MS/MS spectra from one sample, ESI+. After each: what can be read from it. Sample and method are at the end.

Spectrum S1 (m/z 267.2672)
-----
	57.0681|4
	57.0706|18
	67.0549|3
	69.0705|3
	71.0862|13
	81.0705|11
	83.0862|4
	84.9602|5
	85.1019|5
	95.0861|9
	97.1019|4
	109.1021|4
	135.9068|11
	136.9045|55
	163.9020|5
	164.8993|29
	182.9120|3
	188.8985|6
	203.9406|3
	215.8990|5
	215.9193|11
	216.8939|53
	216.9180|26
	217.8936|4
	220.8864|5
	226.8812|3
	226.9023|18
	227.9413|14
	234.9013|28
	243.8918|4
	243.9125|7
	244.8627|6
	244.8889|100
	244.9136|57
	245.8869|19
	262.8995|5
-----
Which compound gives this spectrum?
Best ion formula, uncertain: C18H35O+. Much of the strong signal is not assigned to this ion. Eluted at 0.1 min.

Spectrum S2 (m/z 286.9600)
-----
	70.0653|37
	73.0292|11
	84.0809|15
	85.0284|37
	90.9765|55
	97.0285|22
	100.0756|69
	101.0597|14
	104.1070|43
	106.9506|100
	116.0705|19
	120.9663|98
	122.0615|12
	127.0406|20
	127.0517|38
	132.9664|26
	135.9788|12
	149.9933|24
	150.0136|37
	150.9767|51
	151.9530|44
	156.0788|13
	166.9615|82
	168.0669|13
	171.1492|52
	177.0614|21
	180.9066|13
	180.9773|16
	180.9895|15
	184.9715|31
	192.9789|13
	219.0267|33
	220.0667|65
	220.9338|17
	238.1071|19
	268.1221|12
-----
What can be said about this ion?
Small ions: 85.0284 C4H5O2+, 84.0809 C5H10N+, 73.0292 C3H5O2+, 70.0653 C4H8N+. Possible markers: 84.0809 (lysine or pipecolate immonium), 70.0653 (proline immonium). Formula: undetermined. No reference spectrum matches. Eluted at 0.2 min.

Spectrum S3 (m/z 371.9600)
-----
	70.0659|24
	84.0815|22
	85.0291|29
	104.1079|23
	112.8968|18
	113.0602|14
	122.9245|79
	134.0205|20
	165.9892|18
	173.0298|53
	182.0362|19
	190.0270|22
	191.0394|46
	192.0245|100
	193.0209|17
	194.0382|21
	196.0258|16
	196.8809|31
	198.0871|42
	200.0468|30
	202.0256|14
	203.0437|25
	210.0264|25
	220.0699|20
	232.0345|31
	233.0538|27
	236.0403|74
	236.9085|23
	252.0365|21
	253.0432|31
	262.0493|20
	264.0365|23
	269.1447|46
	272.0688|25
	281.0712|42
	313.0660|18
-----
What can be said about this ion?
Small ions: 104.1079 C5H14NO+, 85.0291 C4H5O2+, 84.0815 C5H10N+, 70.0659 C4H8N+. Possible markers: 104.1079 (choline), 84.0815 (lysine or pipecolate immonium), 70.0659 (proline immonium). Formula: undetermined. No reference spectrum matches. Eluted at 0.2 min.

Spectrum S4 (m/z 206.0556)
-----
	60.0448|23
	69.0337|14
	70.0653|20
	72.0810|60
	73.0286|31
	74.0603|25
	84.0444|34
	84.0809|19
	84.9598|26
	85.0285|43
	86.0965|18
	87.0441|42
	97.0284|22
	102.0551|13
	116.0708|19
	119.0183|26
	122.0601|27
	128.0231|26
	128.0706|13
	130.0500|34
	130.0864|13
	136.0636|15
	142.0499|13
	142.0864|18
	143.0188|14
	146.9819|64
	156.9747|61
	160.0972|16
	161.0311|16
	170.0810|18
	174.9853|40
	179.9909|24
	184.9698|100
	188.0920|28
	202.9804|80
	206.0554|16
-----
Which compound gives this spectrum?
Ion formula C5H14NNaO4P+; adduct and structure open. This ion alone may not settle the call. Eluted at 0.3 min.

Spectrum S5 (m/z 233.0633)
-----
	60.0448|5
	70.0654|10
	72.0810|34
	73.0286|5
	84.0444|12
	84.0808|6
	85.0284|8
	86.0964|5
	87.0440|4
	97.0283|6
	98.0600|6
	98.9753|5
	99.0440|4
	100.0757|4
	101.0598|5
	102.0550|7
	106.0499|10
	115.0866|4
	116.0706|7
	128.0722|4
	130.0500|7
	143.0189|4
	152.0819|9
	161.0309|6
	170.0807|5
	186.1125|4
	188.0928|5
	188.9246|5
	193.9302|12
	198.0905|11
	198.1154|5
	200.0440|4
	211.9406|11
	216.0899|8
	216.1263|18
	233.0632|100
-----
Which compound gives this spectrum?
Small ions: 130.0500 C5H8NO3+, 102.0550 C4H8NO2+, 87.0440 C4H7O2+, 84.0444 C4H6NO+, 73.0286 C3H5O2+, 70.0654 C4H8N+, 60.0448 C2H6NO+. Possible markers: 84.0444 (glutamate or glutamine fragment), 70.0654 (proline immonium). Formula: undetermined. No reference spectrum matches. Eluted at 0.3 min.

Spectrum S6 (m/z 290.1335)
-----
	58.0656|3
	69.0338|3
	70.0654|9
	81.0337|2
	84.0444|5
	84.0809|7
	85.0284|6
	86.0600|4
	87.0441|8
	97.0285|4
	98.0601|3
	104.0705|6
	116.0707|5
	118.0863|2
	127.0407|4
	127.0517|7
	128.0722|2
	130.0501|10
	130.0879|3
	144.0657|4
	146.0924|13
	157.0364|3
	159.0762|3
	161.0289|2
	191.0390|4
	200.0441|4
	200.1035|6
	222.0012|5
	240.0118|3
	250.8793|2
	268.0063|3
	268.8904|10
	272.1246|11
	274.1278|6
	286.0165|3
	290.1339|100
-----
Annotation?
Best ion formula, uncertain: C11H20N3O6+. Confidence 0.80. Eluted at 0.3 min.
Peak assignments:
- 290.1339 C11H20N3O6+ precursor
- 272.1246 C11H18N3O5+
- 200.1035 C8H14N3O3+
- 159.0762 C6H11N2O3+
- 146.0924 C5H12N3O2+
- 144.0657 C6H10NO3+
- 130.0501 C5H8NO3+
- 118.0863 C5H12NO2+
- 116.0707 C5H10NO2+
- 104.0705 C4H10NO2+
- 98.0601 C5H8NO+
- 97.0285 C5H5O2+
- 87.0441 C4H7O2+
- 86.0600 C4H8NO+
- 85.0284 C4H5O2+
- 84.0809 C5H10N+
- 84.0444 C4H6NO+
- 81.0337 C5H5O+
- 70.0654 C4H8N+
- 69.0338 C4H5O+
- 58.0656 C3H8N+

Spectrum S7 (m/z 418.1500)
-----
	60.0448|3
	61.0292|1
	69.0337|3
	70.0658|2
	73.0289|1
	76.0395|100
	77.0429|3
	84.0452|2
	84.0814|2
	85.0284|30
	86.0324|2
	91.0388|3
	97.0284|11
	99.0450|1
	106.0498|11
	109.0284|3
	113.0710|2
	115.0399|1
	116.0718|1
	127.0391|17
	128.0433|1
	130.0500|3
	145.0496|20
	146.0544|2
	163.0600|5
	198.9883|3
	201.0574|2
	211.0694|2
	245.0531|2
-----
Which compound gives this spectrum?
Best ion formula, uncertain: C21H24NO8+. Confidence 0.59. Eluted at 0.3 min.
Peak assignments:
- 163.0600 C6H11O5+
- 145.0496 C6H9O4+
- 127.0391 C6H7O3+
- 106.0498 C3H8NO3+
- 97.0284 C5H5O2+
- 85.0284 C4H5O2+
- 76.0395 C2H6NO2+

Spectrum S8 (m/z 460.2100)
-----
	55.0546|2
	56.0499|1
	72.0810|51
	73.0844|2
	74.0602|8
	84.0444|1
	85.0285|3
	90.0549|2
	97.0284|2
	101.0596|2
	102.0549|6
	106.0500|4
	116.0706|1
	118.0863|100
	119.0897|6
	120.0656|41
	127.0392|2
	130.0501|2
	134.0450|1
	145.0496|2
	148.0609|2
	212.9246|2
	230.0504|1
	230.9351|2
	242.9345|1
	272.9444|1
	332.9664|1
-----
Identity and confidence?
Small ions: 120.0656 C4H10NO3+, 118.0863 C5H12NO2+, 102.0549 C4H8NO2+, 74.0602 C3H8NO+, 72.0810 C4H10N+. Candidate ion formulas, none certain: C28H30NO5+ (86% of fragment height). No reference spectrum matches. Eluted at 0.3 min.

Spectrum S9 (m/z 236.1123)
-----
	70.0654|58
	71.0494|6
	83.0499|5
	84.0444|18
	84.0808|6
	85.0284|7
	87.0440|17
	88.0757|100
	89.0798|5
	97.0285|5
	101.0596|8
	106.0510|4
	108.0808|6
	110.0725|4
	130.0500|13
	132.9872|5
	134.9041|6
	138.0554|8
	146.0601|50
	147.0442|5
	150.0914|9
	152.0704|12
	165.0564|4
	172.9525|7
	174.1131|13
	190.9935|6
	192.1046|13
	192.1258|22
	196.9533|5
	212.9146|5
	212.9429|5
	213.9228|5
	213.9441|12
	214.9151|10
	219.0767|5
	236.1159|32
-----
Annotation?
Best ion formula, uncertain: C9H18NO6+. Confidence 0.61. Eluted at 0.4 min.
Peak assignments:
- 174.1131 C8H16NO3+
- 152.0704 C8H10NO2+
- 147.0442 C9H7O2+
- 146.0601 C9H8NO+
- 138.0554 C7H8NO2+
- 130.0500 C5H8NO3+
- 108.0808 C7H10N+
- 106.0510 C3H8NO3+
- 101.0596 C5H9O2+
- 97.0285 C5H5O2+
- 88.0757 C4H10NO+
- 87.0440 C4H7O2+
- 85.0284 C4H5O2+
- 84.0808 C5H10N+
- 84.0444 C4H6NO+
- 83.0499 C5H7O+
- 71.0494 C4H7O+
- 70.0654 C4H8N+

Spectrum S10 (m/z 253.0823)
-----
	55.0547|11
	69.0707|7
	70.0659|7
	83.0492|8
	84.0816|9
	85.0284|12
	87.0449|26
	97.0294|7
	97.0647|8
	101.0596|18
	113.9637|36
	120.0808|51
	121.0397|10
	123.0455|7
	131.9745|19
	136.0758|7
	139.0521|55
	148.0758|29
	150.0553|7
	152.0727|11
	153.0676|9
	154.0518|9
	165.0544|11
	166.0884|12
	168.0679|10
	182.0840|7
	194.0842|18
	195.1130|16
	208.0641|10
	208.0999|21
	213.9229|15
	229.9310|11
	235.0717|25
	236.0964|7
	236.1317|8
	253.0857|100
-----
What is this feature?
Mass differences fit H2O to 235.0717, C5H8O4 to 121.0397. Small ions: 120.0808 C8H10N+, 97.0294 C5H5O2+, 87.0449 C4H7O2+, 85.0284 C4H5O2+, 84.0816 C5H10N+, 70.0659 C4H8N+, 69.0707 C5H9+, 55.0547 C4H7+. Possible markers: 120.0808 (phenylalanine immonium), 84.0816 (lysine or pipecolate immonium). Formula: undetermined. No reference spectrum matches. Eluted at 0.4 min.

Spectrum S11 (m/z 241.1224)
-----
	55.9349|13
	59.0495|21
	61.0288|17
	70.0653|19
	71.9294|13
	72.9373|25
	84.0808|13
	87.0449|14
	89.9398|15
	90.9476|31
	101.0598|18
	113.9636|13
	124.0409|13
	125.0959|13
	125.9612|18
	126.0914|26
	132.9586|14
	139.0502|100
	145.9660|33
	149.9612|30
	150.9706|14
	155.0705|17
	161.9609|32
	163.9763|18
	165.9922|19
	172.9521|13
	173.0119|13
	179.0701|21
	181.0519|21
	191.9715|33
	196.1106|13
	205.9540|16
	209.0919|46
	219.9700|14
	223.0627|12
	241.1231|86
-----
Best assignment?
Reads as calcium adduct ion (CaC10H21N2O2+). Confidence 0.59. Eluted at 0.4 min.

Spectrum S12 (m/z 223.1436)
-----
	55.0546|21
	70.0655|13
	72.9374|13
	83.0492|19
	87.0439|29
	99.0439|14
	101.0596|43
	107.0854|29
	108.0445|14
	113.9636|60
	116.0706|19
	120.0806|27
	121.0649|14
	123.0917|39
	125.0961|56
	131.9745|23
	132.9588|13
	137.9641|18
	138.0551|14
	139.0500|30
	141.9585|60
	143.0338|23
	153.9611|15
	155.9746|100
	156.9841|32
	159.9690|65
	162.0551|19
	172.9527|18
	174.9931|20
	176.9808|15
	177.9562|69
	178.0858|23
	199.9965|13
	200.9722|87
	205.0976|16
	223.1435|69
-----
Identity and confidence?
Best ion formula, uncertain: C12H19N2O2+. The call may need more than this one scan. Much of the strong signal is not assigned to this ion. Eluted at 0.4 min.

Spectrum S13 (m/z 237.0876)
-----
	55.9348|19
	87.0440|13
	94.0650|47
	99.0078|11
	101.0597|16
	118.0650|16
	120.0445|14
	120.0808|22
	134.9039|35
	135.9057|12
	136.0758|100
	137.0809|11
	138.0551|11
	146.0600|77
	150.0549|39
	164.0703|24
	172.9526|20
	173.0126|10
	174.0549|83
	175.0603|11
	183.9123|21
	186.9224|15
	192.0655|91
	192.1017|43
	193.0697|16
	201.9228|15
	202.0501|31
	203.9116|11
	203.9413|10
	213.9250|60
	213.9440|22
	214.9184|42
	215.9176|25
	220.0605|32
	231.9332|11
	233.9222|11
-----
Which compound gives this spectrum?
Tentatively Formylkynurenine, NC(CC(=O)c1ccccc1NC=O)C(=O)O (C11H12N2O4, [M+H]+). Likely class: Organooxygen compounds. Confidence 0.62. Eluted at 0.5 min.
Peak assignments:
- 220.0605 C11H10NO4+
- 202.0501 C11H8NO3+
- 192.0655 C10H10NO3+
- 174.0549 C10H8NO2+
- 164.0703 C9H10NO2+
- 150.0549 C8H8NO2+
- 146.0600 C9H8NO+
- 138.0551 C7H8NO2+
- 136.0758 C8H10NO+
- 120.0808 C8H10N+
- 120.0445 C7H6NO+
- 118.0650 C8H8N+
- 101.0597 C5H9O2+
- 99.0078 C4H3O3+
- 94.0650 C6H8N+
- 87.0440 C4H7O2+
Candidates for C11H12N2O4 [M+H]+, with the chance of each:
- Formylkynurenine, NC(CC(=O)c1ccccc1NC=O)C(=O)O (0.62)
- 4-(2-aminophenyl)-2-formamido-4-oxobutanoic acid, Nc1ccccc1C(=O)CC(NC=O)C(=O)O (0.14)
- other (0.24)

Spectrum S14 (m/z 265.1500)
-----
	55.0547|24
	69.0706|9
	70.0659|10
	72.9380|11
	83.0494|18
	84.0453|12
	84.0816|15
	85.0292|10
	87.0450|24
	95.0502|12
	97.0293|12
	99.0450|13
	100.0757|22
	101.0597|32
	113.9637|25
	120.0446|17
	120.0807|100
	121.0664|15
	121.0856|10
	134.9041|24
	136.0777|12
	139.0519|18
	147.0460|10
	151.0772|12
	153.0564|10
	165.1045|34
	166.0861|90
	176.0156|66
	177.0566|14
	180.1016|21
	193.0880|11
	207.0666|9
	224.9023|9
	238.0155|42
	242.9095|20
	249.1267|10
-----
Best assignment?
Small ions: 120.0807 C8H10N+, 84.0816 C5H10N+, 84.0453 C4H6NO+, 70.0659 C4H8N+, 55.0547 C4H7+. Possible markers: 120.0807 (phenylalanine immonium). Formula: undetermined. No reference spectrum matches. Eluted at 0.5 min.

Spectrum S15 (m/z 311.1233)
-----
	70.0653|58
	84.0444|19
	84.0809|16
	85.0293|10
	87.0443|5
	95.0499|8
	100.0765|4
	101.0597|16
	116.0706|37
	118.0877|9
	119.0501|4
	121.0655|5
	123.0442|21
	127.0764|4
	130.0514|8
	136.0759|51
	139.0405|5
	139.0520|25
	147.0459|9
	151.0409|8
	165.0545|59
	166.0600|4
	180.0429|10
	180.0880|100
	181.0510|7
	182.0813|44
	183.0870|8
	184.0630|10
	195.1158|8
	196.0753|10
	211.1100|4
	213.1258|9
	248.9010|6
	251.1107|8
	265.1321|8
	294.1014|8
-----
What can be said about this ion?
[M+H]+ of C14H18N2O6; probably Glutamyltyrosine, NC(CCC(=O)NC(Cc1ccc(O)cc1)C(=O)O)C(=O)O or a near isomer. Confidence 0.76. Eluted at 0.5 min.
Peak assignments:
- 196.0753 C13H10NO+
- 182.0813 C9H12NO3+
- 180.0880 C6H14NO5+
- 165.0545 C9H9O3+
- 136.0759 C8H10NO+
- 127.0764 C7H11O2+
- 123.0442 C7H7O2+
- 121.0655 C8H9O+
- 116.0706 C5H10NO2+
- 101.0597 C5H9O2+
- 100.0765 C5H10NO+
- 95.0499 C6H7O+
- 87.0443 C4H7O2+
- 85.0293 C4H5O2+
- 84.0809 C5H10N+
- 84.0444 C4H6NO+
- 70.0653 C4H8N+
Candidates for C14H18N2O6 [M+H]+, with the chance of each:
- Glutamyltyrosine, NC(CCC(=O)NC(Cc1ccc(O)cc1)C(=O)O)C(=O)O (0.27)
- NC(=O)CCC(NC(Cc1ccc(O)cc1)C(=O)O)C(=O)O (0.14)
- other (0.59)

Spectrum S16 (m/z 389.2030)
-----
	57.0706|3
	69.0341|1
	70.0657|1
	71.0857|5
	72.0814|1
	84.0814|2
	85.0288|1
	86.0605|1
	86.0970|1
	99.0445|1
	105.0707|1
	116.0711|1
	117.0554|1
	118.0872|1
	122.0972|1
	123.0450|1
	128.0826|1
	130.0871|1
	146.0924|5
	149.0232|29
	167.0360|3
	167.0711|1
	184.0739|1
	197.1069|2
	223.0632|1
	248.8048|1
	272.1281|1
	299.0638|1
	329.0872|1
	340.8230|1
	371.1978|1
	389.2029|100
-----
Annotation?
Small ions: 84.0814 C5H10N+, 71.0857 C5H11+, 57.0706 C4H9+. Formula: undetermined. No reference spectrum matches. Eluted at 0.5 min.

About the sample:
Source: Homo sapiens
Mass spectrometer: Q Exactive
Preparation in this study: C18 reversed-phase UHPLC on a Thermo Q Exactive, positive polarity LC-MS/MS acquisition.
Method: C18 RP-UHPLC, positive mode, Q Exactive
Material: feces
Project: ONR HumanStudy
